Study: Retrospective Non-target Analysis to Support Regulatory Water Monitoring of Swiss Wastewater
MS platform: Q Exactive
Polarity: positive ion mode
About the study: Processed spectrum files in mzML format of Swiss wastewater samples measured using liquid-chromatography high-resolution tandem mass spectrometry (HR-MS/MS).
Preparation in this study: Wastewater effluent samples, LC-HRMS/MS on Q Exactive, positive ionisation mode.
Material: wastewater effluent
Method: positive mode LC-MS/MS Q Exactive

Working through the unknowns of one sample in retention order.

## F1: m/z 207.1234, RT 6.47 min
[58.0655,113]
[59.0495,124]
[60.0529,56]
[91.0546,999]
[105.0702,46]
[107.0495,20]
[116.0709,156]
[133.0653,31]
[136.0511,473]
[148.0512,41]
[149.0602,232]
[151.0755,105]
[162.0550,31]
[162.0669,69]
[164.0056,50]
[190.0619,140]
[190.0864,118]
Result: Small ions: 59.0495 C3H7O+, 58.0655 C3H8N+. No formula scored well. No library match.

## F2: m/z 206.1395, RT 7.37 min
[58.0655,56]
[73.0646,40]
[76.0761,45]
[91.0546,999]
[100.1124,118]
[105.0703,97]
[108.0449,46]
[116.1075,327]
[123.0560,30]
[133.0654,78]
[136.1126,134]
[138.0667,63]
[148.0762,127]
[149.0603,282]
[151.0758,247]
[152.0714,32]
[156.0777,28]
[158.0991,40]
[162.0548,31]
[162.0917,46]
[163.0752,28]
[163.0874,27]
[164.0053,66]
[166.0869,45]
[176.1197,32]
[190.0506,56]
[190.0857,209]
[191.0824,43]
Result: Tentative composition C9H20NO4+. Confidence 0.66.
Annotated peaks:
- 58.0655 = C3H8N+
- 73.0646 = C4H9O+
- 76.0761 = C3H10NO+
- 91.0546 = C7H7+
- 100.1124 = C6H14N+
- 105.0703 = C8H9+
- 108.0449 = C6H6NO+
- 116.1075 = C6H14NO+

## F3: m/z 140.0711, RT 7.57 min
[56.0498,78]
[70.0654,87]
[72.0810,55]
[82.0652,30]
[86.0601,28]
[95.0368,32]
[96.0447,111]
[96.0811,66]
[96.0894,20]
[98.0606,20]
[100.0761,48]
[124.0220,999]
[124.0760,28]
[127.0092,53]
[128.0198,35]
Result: C7H10NO2+; most likely C7H9NO2 as [M+H]+. No structure assigned. Much of the strong signal is not assigned to this ion.

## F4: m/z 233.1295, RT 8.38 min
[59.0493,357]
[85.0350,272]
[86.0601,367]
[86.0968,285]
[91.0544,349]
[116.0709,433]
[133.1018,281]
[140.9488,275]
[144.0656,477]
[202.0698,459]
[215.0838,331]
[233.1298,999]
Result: Tentative composition C13H17N2O2+. A better scan would help confirm this. Confidence 0.82.
Annotated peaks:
- 59.0493 = C3H7O+
- 86.0601 = C4H8NO+
- 86.0968 = C5H12N+
- 91.0544 = C7H7+
- 116.0709 = C5H10NO2+
- 133.1018 = C10H13+
- 233.1298 = C13H17N2O2+ precursor

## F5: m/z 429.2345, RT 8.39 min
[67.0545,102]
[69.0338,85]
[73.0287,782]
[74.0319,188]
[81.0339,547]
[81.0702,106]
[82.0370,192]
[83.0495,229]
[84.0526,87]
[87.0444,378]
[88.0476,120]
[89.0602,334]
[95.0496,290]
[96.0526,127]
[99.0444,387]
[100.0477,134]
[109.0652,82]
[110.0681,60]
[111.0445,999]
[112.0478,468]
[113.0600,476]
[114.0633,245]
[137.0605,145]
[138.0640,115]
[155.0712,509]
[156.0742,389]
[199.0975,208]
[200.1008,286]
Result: Ranked ion formulas (unconfirmed): C18H37O11+ (score 0.71, explains 66%). Top candidate: [M+H]+ of C18H36O11. Assuming C18H37O11+: fragments: 199.0975 C10H15O4+, 155.0712 C8H11O3+, 137.0605 C8H9O2+, 113.0600 C6H9O2+, 111.0445 C6H7O2+, 109.0652 C7H9O+, 99.0444 C5H7O2+, 95.0496 C6H7O+, 89.0602 C4H9O2+, 87.0444 C4H7O2+, 83.0495 C5H7O+, 81.0702 C6H9+, 81.0339 C5H5O+, 73.0287 C3H5O2+, 69.0338 C4H5O+, 67.0545 C5H7+. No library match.

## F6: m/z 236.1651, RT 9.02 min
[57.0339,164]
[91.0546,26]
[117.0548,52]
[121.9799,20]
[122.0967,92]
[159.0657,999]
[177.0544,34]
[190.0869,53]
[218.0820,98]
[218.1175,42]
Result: Small ions: 122.0967 C8H12N+, 57.0339 C3H5O+. No formula scored well. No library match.

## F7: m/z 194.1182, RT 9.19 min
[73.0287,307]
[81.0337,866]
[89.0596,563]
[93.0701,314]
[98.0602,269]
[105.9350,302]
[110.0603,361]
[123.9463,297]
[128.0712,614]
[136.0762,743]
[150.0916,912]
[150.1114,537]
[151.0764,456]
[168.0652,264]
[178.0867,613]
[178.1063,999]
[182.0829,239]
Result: Tentative composition C11H16NO2+. Confidence 0.68.
Annotated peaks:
- 73.0287 = C3H5O2+
- 81.0337 = C5H5O+
- 93.0701 = C7H9+
- 98.0602 = C5H8NO+
- 110.0603 = C6H8NO+
- 128.0712 = C6H10NO2+
- 136.0762 = C8H10NO+
- 150.0916 = C9H12NO+
- 151.0764 = C9H11O2+
- 178.0867 = C10H12NO2+

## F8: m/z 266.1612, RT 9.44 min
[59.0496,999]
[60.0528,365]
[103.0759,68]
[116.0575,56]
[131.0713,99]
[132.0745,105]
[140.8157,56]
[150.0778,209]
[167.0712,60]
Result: Small ions: 150.0778 C6H8N5+, 103.0759 C5H11O2+, 59.0496 C3H7O+. No formula scored well. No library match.

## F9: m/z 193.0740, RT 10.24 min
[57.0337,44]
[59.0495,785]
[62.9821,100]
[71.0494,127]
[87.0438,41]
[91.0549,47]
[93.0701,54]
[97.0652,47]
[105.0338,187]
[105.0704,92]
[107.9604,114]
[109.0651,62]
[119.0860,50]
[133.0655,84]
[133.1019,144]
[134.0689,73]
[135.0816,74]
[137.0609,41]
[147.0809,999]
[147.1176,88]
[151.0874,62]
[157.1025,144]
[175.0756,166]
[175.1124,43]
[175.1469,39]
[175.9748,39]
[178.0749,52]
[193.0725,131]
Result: Small ions: 119.0860 C9H11+, 71.0494 C4H7O+, 59.0495 C3H7O+. No formula scored well. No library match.

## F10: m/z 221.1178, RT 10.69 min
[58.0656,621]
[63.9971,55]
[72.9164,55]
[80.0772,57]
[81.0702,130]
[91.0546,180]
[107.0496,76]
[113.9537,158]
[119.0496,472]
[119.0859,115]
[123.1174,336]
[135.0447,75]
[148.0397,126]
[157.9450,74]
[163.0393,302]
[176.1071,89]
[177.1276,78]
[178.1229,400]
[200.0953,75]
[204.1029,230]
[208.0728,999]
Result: Small ions: 123.1174 C9H15+, 119.0859 C9H11+, 107.0496 C7H7O+, 91.0546 C7H7+, 81.0702 C6H9+, 58.0656 C3H8N+. No formula scored well. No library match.

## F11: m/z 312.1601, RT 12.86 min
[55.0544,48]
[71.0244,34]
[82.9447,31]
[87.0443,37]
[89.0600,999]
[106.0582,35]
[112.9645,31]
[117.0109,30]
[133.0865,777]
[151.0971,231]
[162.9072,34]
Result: Tentative composition C19H22NO3+. Confidence 0.63.
Structure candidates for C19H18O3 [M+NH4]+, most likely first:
- Tanshinone Iia, Cc1coc2c1C(=O)C(=O)c1c-2ccc2c1CCCC2(C)C: 0.15
- other: 0.85
Annotated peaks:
- 55.0544 = C4H7+

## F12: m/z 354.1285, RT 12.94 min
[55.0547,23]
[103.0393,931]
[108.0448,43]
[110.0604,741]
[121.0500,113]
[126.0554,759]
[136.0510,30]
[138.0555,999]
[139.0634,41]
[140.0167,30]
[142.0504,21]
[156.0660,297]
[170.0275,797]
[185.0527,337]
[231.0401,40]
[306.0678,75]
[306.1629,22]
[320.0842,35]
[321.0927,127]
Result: Small ions: 156.0660 C7H10NO3+, 138.0555 C7H8NO2+, 126.0554 C6H8NO2+, 121.0500 C4H9O4+, 110.0604 C6H8NO+, 103.0393 C4H7O3+. Ranked ion formulas (unconfirmed): C16H21FN3O3S+ (score 0.21, explains 84%). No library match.

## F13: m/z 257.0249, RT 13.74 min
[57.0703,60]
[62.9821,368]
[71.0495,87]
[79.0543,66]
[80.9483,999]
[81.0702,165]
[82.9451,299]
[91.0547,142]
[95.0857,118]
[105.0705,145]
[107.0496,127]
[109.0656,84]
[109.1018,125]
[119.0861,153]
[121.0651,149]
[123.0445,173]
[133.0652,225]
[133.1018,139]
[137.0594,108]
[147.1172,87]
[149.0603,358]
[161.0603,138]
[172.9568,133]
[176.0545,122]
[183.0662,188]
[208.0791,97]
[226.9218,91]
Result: Small ions: 123.0445 C7H7O2+, 121.0651 C8H9O+, 107.0496 C7H7O+, 105.0705 C8H9+, 91.0547 C7H7+, 71.0495 C4H7O+. No formula scored well. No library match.

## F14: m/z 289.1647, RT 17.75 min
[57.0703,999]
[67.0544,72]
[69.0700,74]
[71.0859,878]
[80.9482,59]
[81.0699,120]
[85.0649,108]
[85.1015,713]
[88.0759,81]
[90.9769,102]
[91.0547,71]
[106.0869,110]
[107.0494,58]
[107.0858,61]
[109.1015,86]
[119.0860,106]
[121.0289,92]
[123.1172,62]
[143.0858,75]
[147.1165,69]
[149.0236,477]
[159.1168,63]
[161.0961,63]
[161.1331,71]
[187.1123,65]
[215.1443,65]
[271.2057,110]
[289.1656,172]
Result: Small ions: 123.1172 C9H15+, 109.1015 C8H13+, 107.0858 C8H11+, 106.0869 C4H12NO2+, 88.0759 C4H10NO+, 85.1015 C6H13+, 85.0649 C5H9O+, 81.0699 C6H9+, 71.0859 C5H11+, 69.0700 C5H9+, 67.0544 C5H7+, 57.0703 C4H9+. No formula scored well. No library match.

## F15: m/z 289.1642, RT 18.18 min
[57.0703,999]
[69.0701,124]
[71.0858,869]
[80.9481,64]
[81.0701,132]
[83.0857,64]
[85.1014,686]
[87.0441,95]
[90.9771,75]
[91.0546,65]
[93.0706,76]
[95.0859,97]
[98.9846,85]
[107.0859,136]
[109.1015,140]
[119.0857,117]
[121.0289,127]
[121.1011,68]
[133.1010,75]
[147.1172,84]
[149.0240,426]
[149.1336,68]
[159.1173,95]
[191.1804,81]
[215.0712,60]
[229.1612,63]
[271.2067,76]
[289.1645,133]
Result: Precursor loses C6H12O6 to 109.1015. Small ions: 159.1173 C12H15+, 147.1172 C11H15+, 121.1011 C9H13+, 109.1015 C8H13+, 107.0859 C8H11+, 95.0859 C7H11+, 93.0706 C7H9+, 91.0546 C7H7+, 87.0441 C4H7O2+, 85.1014 C6H13+, 83.0857 C6H11+, 81.0701 C6H9+, 71.0858 C5H11+, 69.0701 C5H9+, 57.0703 C4H9+. No formula scored well. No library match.

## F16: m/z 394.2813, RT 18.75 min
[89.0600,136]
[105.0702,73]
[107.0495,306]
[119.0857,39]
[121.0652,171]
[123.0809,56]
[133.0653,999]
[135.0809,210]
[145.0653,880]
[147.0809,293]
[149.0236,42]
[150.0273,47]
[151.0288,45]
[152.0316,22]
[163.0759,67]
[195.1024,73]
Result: Ranked ion formulas (unconfirmed): C19H40NO7+ (score 0.79, explains 94%). Top candidate: [M+NH4]+ of C19H36O7. Assuming C19H40NO7+: main product ions: 195.1024 C11H15O3+, 163.0759 C10H11O2+, 149.0236 C8H5O3+, 147.0809 C10H11O+, 145.0653 C10H9O+, 135.0809 C9H11O+, 133.0653 C9H9O+, 123.0809 C8H11O+, 121.0652 C8H9O+, 107.0495 C7H7O+, 105.0702 C8H9+, 89.0600 C4H9O2+. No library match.
